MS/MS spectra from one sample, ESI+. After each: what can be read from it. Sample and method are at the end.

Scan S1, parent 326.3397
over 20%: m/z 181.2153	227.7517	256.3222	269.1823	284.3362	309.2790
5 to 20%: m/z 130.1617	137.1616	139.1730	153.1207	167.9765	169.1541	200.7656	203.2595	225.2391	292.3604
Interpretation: Ion formula probably C21H44NO+. A better scan would help confirm this. Much of the strong signal is not assigned to this ion. Retention time: 39.1 min.

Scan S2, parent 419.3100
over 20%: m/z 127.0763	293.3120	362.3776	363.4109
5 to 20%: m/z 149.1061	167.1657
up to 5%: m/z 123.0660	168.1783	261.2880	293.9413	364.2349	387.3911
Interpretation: Ion formula probably C18H35N12+. A better scan would help confirm this. Much of the strong signal is not assigned to this ion. Retention time: 39.1 min.

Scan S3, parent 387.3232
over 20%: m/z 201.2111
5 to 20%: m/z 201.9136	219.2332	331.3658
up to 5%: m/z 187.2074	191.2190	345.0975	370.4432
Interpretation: Ion formula probably C24H44NaO2+. This ion alone may not settle the call. Much of the strong signal is not assigned to this ion. Retention time: 39.2 min.

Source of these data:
Sample origin: Homo sapiens
MS platform: LTQ Orbitrap Velos
Time: 36 h
Material: primary human airway epithelial cells
Method: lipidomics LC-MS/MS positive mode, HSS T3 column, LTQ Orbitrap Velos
Treatment: icMERS-CoV infection
Project: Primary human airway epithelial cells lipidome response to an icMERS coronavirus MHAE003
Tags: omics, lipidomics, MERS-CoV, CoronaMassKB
